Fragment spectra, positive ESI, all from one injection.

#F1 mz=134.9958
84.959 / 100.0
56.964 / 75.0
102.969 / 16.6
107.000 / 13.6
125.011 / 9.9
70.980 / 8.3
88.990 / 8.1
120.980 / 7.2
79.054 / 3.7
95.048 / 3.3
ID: Likely calcium adduct ion: CaC2H7O4+. RT 10.0 min.

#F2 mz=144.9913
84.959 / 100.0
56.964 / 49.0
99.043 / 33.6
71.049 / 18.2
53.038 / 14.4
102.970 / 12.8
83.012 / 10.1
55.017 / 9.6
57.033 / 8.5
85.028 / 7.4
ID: Fragments with one fitting formula: 83.012 C4H3O2+. RT 9.9 min.

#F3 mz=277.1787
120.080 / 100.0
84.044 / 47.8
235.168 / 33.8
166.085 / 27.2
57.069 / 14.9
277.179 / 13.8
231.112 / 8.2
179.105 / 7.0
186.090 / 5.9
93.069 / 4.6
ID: Mass differences fit C2H2O to 235.168. Fragments with one fitting formula: 84.044 C4H6NO+, 57.069 C4H9+. RT 10.0 min.

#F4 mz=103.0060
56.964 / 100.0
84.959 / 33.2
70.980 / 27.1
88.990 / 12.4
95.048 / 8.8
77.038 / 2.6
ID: Reads as inorganic or metal-containing ion. RT 9.9 min.

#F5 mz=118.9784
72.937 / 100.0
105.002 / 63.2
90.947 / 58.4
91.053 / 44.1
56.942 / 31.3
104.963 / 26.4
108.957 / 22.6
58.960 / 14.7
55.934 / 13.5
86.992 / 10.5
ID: Likely iron adduct ion: FeC2H7O2+. RT 9.9 min.

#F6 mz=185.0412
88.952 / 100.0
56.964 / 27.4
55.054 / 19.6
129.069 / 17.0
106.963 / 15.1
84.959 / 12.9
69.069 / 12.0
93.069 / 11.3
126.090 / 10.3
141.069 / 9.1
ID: Tentative composition C6H10NaO5+. This spectrum alone may not be enough to confirm it. Some main peaks are unassigned, so the spectrum may be mixed. RT 9.9 min.

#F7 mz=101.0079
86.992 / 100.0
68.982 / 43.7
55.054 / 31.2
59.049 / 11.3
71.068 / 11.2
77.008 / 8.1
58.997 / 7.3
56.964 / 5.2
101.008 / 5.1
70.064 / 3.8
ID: Likely magnesium adduct ion: MgC2H5O3+. RT 10.0 min.

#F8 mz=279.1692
120.080 / 100.0 (C8H10N+ loss of C7H13NO3)
84.959 / 15.6
81.069 / 11.6 (C6H9+ loss of C9H14N2O3)
67.054 / 11.4 (C5H7+)
149.022 / 11.2 (C8H5O3+ loss of C7H18N2)
95.085 / 9.8 (C7H11+ loss of C8H12N2O3)
109.100 / 4.6 (C8H13+ loss of C7H10N2O3)
86.096 / 4.5 (C5H12N+ loss of C10H11NO3)
232.927 / 4.3
57.069 / 4.1 (C4H9+)
ID: C15H23N2O3+; most likely C15H22N2O3 as [M+H]+. No structure assigned. Class: Carboxylic acids and derivatives. RT 9.9 min.

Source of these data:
Source: Homo sapiens
Acquired on: Orbitrap Fusion Lumos
Extract: cold ethanol protein precipitation
Group: suite 3 material B
Material: plasma (NIST RM 8231 suite)
Method: C18 HSS T3, positive mode
Dataset: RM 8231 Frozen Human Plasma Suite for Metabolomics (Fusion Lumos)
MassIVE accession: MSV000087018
